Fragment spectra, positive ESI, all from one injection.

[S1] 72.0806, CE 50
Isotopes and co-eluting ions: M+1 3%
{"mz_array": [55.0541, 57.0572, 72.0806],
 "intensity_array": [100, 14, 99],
 "ion": ["C4H7+ (NH3 lost)", "", "C4H10N+ (precursor)"]}
ID: Composition C4H10N+; not identified further. May be an in-source fragment. (p = 1.00). It comes off at 804 s.

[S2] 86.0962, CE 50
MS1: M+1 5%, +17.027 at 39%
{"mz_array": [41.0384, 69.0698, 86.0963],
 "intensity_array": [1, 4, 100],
 "ion": ["C3H5+ (C2H7N lost)", "C5H9+ (NH3 lost)", "C5H12N+ (precursor)"]}
ID: Composition C5H12N+; not identified further. May be an in-source fragment. (p = 1.00). It comes off at 803 s.

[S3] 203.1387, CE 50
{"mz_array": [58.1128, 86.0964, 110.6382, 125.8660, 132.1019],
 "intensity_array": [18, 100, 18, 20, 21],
 "ion": ["", "C5H12N+ (C4H7NO3 lost)", "", "", "C6H14NO2+ (C3H5NO lost)"]}
ID: Ion C9H19N2O3+, likely [M+H]+ of C9H18N2O3; structure open. Class: Carboxylic acids and derivatives. (p = 0.83). It comes off at 802 s.
Ranked candidates for C9H18N2O3 [M+H]+: Ala-Leu, CC(C)CC(NC(=O)C(C)N)C(=O)O, p=37%; Ala-Ile, CCC(C)C(NC(=O)C(C)N)C(=O)O, p=7%; Leu-ala, CC(C)CC(N)C(=O)NC(C)C(=O)O, p=5%; H-Beta-Ala-Leu-OH, CC(C)CC(NC(=O)CCN)C(=O)O, p=3%; none of these, p=48%

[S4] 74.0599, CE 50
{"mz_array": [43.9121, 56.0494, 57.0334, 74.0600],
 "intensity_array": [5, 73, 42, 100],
 "ion": ["", "C3H6N+ (H2O lost)", "C3H5O+ (NH3 lost)", "C3H8NO+ (precursor)"]}
ID: Ion C3H8NO+, likely [M+H]+ of C3H7NO; structure open. (p = 0.72). It comes off at 801 s.
Ranked candidates for C3H7NO [M+H]+: 2-aminoprop-2-en-1-ol, C=C(N)CO, p=28%; Propanamide, CCC(N)=O, p=14%; Aminoacetone, CC(=O)CN, p=11%; N-Methylacetamide, CNC(C)=O, p=10%; 1-(methylideneamino)ethanol, C=NC(C)O, p=4%; none of these, p=33%

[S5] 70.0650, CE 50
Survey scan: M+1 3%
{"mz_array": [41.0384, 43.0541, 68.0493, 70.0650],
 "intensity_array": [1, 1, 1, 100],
 "ion": ["C3H5+ (CH3N lost)", "C3H7+ (HCN lost)", "", "C4H8N+ (precursor)"]}
ID: Composition C4H8N+; not identified further. May be an in-source fragment. (p = 0.99). It comes off at 808 s.

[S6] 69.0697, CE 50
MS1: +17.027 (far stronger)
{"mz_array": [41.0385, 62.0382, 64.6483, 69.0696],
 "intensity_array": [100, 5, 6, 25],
 "ion": ["C3H5+ (C2H4 lost)", "", "", "C5H9+ (precursor)"]}
ID: Ion formula probably C5H9+. May be an in-source fragment. (p = 0.77). It comes off at 800 s.

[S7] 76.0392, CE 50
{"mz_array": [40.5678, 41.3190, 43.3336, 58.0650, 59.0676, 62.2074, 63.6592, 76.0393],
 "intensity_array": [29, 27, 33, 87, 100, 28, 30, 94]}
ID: Ion formula probably C2H6NO2+. Some main peaks are unassigned, so the spectrum may be mixed. It comes off at 808 s.

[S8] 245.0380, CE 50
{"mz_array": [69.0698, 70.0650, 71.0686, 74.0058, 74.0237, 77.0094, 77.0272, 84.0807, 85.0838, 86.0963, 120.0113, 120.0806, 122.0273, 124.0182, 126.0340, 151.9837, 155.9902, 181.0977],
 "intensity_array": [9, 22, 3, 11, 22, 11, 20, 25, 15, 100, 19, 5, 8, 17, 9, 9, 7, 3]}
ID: Low-mass fragments fit 74.0237 C2H4NO2+. The spectrum may be mixed. It comes off at 807 s.

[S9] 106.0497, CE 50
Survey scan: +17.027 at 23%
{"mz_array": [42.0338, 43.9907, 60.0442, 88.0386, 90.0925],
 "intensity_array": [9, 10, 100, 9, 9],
 "ion": ["C2H4N+ (CH2O2 + H2O lost)", "", "C2H6NO+ (CH2O2 lost)", "C3H6NO2+ (H2O lost)", ""]}
ID: Likely SERINE, NC(CO)C(=O)O (C3H7NO3, [M+H]+). Class: Carboxylic acids and derivatives. (p = 0.72). It comes off at 805 s.
Ranked candidates for C3H7NO3 [M+H]+: SERINE, NC(CO)C(=O)O, p=72%; none of these, p=28%

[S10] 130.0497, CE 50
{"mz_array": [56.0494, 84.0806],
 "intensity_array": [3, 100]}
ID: Ion formula probably C5H8NO3+. Some main peaks are unassigned, so the spectrum may be mixed. The spectrum may be mixed. It comes off at 803 s.

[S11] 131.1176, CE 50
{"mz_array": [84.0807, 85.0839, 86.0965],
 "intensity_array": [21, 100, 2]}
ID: Ion C6H15N2O+, likely [M+H]+ of C6H14N2O; structure open. Some main peaks are unassigned, so the spectrum may be mixed. The spectrum may be mixed. It comes off at 801 s.

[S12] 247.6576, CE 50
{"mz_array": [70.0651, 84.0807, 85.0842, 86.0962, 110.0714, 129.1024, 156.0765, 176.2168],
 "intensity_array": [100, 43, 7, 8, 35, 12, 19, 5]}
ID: Unassigned. It comes off at 806 s.

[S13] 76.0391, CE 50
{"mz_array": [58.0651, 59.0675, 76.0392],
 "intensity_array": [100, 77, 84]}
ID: Ion formula probably C2H6NO2+. Some main peaks are unassigned, so the spectrum may be mixed. It comes off at 802 s.

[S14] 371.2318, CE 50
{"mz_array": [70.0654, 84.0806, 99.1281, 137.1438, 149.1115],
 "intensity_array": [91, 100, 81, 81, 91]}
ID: Ion formula probably C22H31N2O3+. A better scan would help confirm this. Some main peaks are unassigned, so the spectrum may be mixed. It comes off at 800 s.

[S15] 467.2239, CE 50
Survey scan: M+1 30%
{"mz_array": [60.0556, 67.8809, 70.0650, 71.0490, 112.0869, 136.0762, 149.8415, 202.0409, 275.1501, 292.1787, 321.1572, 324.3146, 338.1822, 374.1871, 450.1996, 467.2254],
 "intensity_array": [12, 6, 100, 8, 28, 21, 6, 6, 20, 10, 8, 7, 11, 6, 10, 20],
 "ion": ["", "", "C4H8N+", "C4H7O+", "C5H10N3+", "C8H10NO+", "", "", "C14H19N4O2+ (C6H12N2O5 lost)", "", "", "", "C15H24N5O4+ (C5H7NO3 lost)", "", "", "C20H31N6O7+ (precursor)"]}
ID: [M+H]+ of C20H30N6O7; a weak lead is Arg-Tyr-Glu, NC(N)=NCCCC(N)C(=O)NC(Cc1ccc(O)cc1)C(=O)NC(CCC(=O)O)C(=O)O or something close to it. Class: Polypeptides. (p = 0.52). It comes off at 799 s.
Ranked candidates for C20H30N6O7 [M+H]+: Arg-Tyr-Glu, NC(N)=NCCCC(N)C(=O)NC(Cc1ccc(O)cc1)C(=O)NC(CCC(=O)O)C(=O)O, p=30%; none of these, p=70%

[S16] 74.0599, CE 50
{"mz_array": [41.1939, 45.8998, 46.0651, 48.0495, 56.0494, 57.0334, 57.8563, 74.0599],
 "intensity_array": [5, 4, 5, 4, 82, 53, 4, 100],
 "ion": ["", "", "C2H8N+ (CO lost)", "", "C3H6N+ (H2O lost)", "C3H5O+ (NH3 lost)", "", "C3H8NO+ (precursor)"]}
ID: Ion C3H8NO+, likely [M+H]+ of C3H7NO; structure open. (p = 0.89). It comes off at 807 s.
Ranked candidates for C3H7NO [M+H]+: Aminoacetone, CC(=O)CN, p=39%; Propanamide, CCC(N)=O, p=9%; 2-aminoprop-2-en-1-ol, C=C(N)CO, p=3%; none of these, p=49%

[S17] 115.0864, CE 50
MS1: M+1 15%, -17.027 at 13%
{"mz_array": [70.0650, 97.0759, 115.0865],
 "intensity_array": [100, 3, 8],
 "ion": ["C4H8N+ (CH3NO lost)", "", "C5H11N2O+ (precursor)"]}
ID: Composition C5H11N2O+; not identified further. Class: Carboxylic acids and derivatives. (p = 1.00). It comes off at 805 s.
Ranked candidates: 3-aminopiperidin-2-one, NC1CCCNC1=O as [M+H]+, p=27%; Ornithine, NCCCC(N)C(=O)O as [M+H-H2O]+, p=27%; prolinamide, NC(=O)C1CCCN1 as [M+H]+, p=7%; none of these, p=39%

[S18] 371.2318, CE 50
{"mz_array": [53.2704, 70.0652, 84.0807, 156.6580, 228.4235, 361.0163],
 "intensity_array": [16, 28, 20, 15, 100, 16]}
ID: Ion formula probably C22H31N2O3+. A better scan would help confirm this. Some main peaks are unassigned, so the spectrum may be mixed. It comes off at 806 s.

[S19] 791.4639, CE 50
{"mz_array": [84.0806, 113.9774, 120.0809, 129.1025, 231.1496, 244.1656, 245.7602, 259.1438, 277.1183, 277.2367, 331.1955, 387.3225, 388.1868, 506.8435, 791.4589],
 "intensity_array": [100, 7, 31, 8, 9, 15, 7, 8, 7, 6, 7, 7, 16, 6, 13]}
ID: Low-mass fragments fit 129.1025 C6H13N2O+, 120.0809 C8H10N+, 84.0806 C5H10N+. It comes off at 803 s.

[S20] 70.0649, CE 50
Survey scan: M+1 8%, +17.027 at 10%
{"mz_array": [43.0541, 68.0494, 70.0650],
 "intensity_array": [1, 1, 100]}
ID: Composition C4H8N+; not identified further. May be an in-source fragment. It comes off at 804 s.

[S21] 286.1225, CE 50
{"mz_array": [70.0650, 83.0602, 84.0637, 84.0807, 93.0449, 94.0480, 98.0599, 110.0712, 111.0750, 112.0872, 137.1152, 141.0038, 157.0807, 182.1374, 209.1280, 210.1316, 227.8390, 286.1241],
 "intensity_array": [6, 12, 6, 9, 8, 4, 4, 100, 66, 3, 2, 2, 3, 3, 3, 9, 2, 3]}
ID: Ion C11H17N4O5+, likely [M+H]+ of C11H16N4O5; structure open. Class: Carboxylic acids and derivatives. What was isolated is the M+1 isotope of that ion. (p = 0.92). It comes off at 807 s.

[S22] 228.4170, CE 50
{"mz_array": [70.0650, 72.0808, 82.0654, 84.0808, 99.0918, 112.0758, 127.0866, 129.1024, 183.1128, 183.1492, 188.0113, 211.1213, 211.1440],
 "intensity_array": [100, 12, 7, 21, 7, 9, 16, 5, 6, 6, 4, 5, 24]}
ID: Unknown. It comes off at 802 s.

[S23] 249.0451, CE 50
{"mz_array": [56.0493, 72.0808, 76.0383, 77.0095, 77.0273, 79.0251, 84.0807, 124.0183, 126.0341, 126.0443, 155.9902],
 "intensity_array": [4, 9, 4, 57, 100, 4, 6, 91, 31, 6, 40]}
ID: Not annotated. It comes off at 807 s.

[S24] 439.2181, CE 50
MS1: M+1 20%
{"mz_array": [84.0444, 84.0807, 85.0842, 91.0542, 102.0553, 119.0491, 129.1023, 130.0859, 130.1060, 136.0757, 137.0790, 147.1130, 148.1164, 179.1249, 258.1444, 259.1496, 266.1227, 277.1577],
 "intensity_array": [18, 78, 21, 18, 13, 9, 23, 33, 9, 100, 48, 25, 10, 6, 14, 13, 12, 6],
 "ion": ["C4H6NO+", "C5H10N+", "", "C7H7+", "C4H8NO2+", "C8H7O+", "C6H13N2O+", "C6H12NO2+", "", "C8H10NO+", "", "C6H15N2O2+", "", "", "C11H20N3O4+ (C9H11NO3 lost)", "", "C10H20NO7+ (C10H11N3 lost)", ""]}
ID: Ion C20H31N4O7+, likely [M+H]+ of C20H30N4O7; structure open. Class: Polypeptides. (p = 0.99). It comes off at 799 s.
Ranked candidates for C20H30N4O7 [M+H]+: Tyr-Glu-Lys, NCCCCC(NC(=O)C(CCC(=O)O)NC(=O)C(N)Cc1ccc(O)cc1)C(=O)O, p=30%; none of these, p=70%

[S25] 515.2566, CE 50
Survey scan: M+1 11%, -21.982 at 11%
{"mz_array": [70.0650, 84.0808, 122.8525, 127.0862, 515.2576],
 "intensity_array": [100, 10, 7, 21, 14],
 "ion": ["C4H8N+", "C5H10N+", "", "C6H11N2O+", "C20H35N8O8+ (precursor)"]}
ID: Ion formula probably C20H35N8O8+. (p = 0.51). It comes off at 808 s.

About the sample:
Sample origin: Escherichia coli
Acquired on: Thermo Orbitrap Exploris 240
Run details: time: 2 h; strain: clinical isolate; material: culture supernatant; treatment: untreated growth control; sample source: E coli bacteria medium supernatant; timepoint: 2h
Title: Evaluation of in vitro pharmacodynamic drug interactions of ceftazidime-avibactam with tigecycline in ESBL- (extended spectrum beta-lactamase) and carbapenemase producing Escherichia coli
